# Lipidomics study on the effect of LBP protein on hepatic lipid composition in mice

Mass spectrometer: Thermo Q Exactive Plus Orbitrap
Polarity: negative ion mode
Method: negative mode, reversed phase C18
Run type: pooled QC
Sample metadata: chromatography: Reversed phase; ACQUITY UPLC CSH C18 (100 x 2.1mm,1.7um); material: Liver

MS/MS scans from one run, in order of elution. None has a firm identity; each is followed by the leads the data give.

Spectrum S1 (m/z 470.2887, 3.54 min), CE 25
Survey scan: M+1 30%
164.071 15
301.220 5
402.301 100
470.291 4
Ion formula probably C26H41NNaO5-. Another ion of the same compound would help confirm this. Estimated probability 0.51.
Fragment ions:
470.291: C26H41NNaO5- (precursor)
402.301: C25H40NO3-
164.071: C9H10NO2-

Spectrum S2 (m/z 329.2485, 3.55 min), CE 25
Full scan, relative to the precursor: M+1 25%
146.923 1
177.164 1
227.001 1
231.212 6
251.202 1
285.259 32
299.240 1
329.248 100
Probably FA 22:5, C22H34O2, as [M-H]-. Estimated probability 0.79.
Fragment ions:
329.248: C22H33O2- (precursor)
285.259: C21H33-
231.212: C17H27-
177.164: C13H21-

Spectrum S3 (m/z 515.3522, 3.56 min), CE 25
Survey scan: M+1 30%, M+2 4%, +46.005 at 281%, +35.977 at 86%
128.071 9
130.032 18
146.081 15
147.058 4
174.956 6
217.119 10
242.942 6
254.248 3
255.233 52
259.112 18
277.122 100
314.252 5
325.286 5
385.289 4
C27H51N2O5S-; most likely C27H52N2O5S as [M-H]-. No structure assigned. Estimated probability 0.86.
Fragment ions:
325.286: C19H37N2O2-
314.252: C18H36NOS-
255.233: C16H31O2-
217.119: C9H17N2O4-
146.081: C6H12NO3-
130.032: C5H8NOS-
128.071: C6H10NO2-
Possible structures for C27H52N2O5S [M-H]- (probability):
CCCCCCCCCCCCCCCC(=O)SCCNC(=O)CCNC(=O)C(O)C(C)(C)CO (in silico), p=0.15
CCCCCCCCCCCCCCCC(=O)OC(C(=O)NCCC(=O)NCCS)C(C)(C)CO (in silico), p=0.06
none of these, p=0.79

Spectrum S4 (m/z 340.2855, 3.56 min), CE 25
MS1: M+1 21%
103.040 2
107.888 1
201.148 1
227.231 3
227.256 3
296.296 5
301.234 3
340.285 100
C20H38NO3-; most likely C20H39NO3 as [M-H]-. No structure assigned.

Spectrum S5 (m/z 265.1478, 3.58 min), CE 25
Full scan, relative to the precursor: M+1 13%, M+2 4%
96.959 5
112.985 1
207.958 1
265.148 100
Ion formula probably C12H25O4S-. Estimated probability 0.52.
Fragment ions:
265.148: C12H25O4S- (precursor)
96.959: HO4S-
Possible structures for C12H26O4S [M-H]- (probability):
Dodecyl sulfate, CCCCCCCCCCCCOS(=O)(=O)O, p=0.30
none of these, p=0.70

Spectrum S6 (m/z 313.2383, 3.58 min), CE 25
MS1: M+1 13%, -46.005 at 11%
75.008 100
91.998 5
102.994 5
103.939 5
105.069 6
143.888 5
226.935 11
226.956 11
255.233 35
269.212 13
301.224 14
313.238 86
Composition C18H33O4-; not identified further. This scan alone may not settle the call.

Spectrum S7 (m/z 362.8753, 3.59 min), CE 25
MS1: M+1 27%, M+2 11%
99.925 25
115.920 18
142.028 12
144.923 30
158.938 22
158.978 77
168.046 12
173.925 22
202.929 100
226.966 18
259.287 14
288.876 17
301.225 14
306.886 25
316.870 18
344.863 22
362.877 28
Reads as inorganic or metal-containing ion. Estimated probability 0.80.

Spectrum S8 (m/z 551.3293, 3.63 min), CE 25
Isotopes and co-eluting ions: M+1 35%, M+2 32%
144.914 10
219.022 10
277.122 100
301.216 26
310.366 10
C27H52ClN2O5S-; most likely C27H52N2O5S as [M+Cl]-. No structure assigned. This scan alone may not settle the call. Estimated probability 0.75.
Possible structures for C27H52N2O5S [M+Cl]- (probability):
CCCCCCCCCCCCCCCC(=O)SCCNC(=O)CCNC(=O)C(O)C(C)(C)CO (in silico), p=0.15
none of these, p=0.85

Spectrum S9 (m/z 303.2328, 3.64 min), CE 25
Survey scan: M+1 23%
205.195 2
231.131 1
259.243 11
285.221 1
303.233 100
C20H31O2-; most likely C20H32O2 as [M-H]-. No structure assigned. This scan alone may not settle the call. Estimated probability 0.88.
Fragment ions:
303.233: C20H31O2- (precursor)
259.243: C19H31-

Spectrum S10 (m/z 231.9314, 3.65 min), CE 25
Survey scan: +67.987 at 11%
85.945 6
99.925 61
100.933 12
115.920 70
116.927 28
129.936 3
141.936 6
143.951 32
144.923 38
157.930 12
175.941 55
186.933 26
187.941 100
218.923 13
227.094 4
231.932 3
Reads as inorganic or metal-containing ion. Estimated probability 0.80.

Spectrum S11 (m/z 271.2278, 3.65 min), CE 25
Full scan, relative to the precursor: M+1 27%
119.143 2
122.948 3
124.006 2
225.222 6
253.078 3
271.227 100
Composition C16H31O3-; not identified further.

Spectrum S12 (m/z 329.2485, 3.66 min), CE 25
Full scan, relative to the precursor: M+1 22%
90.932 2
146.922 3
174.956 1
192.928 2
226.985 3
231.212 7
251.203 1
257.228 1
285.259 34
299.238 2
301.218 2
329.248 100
Probably FA 22:5, C22H34O2, as [M-H]-. Estimated probability 0.79.
Fragment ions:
329.248: C22H33O2- (precursor)
301.218: C20H29O2-
299.238: C21H31O-
285.259: C21H33-
257.228: C19H29-
231.212: C17H27-

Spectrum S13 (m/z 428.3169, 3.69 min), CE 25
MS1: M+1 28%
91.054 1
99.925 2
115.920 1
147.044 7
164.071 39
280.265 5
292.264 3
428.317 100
A weak lead: FA 18:1 amide of phenylalanine, C27H43NO3, [M-H]-. Estimated probability 0.64.
Fragment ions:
428.317: C27H42NO3- (precursor)
292.264: C19H34NO-
280.265: C18H34NO-
164.071: C9H10NO2-
147.044: C9H7O2-

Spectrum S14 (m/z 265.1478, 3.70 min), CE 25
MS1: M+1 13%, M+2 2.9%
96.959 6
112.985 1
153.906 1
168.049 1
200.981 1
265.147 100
Ion formula probably C12H25O4S-.

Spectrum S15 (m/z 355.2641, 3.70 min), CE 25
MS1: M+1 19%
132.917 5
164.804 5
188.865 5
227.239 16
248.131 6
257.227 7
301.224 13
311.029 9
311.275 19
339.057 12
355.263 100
Composition C24H35O2-; not identified further. This scan alone may not settle the call.

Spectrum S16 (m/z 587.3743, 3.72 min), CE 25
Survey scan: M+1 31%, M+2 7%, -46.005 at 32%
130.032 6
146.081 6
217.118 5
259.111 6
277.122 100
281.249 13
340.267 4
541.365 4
Ion formula probably C30H55N2O7S-. Estimated probability 0.78.
Fragment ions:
281.249: C18H33O2-
146.081: C6H12NO3-
130.032: C5H8NOS-

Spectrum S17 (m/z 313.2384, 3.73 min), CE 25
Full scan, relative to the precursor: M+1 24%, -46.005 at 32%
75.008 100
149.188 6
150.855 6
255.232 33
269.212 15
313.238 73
Ion formula probably C18H33O4-.

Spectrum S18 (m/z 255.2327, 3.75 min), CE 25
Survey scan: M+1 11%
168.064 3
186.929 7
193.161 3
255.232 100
Ion formula probably C16H31O2-. This scan alone may not settle the call.

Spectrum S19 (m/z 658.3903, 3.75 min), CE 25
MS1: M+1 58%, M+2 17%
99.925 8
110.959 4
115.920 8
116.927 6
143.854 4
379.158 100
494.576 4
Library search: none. Candidate ion formulas, none certain: C44H52NO4- (score 0.30, explains 42%).

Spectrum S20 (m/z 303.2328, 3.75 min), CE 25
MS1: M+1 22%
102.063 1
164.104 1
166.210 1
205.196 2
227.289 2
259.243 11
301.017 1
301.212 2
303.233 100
C20H31O2-; most likely C20H32O2 as [M-H]-. No structure assigned. This scan alone may not settle the call. Estimated probability 0.88.
Fragment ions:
303.233: C20H31O2- (precursor)
259.243: C19H31-
205.196: C15H25-

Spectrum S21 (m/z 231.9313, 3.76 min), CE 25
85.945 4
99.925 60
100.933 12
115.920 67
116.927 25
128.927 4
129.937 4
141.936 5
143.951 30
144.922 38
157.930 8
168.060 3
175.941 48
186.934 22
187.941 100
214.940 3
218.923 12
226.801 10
Reads as inorganic or metal-containing ion. Estimated probability 0.80.

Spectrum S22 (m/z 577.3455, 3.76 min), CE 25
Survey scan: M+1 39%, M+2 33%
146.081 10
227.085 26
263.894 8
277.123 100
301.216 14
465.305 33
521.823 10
C29H54ClN2O5S-; most likely C29H54N2O5S as [M+Cl]-. No structure assigned. Another ion of the same compound would help confirm this. Estimated probability 0.70.
Fragment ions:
465.305: C27H45O4S-
301.216: C20H29O2-

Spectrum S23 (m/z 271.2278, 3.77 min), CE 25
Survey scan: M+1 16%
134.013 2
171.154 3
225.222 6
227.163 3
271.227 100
Composition C16H31O3-; not identified further.

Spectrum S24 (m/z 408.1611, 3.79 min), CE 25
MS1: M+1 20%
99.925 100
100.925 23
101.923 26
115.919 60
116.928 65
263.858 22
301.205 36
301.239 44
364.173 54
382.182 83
Probably not a sample metabolite as such: iron adduct ion, FeC17H35NO4Cl-. Estimated probability 0.56.

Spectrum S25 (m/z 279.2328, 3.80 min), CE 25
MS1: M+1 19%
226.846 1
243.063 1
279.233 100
Ion formula probably C18H31O2-. This scan alone may not settle the call.
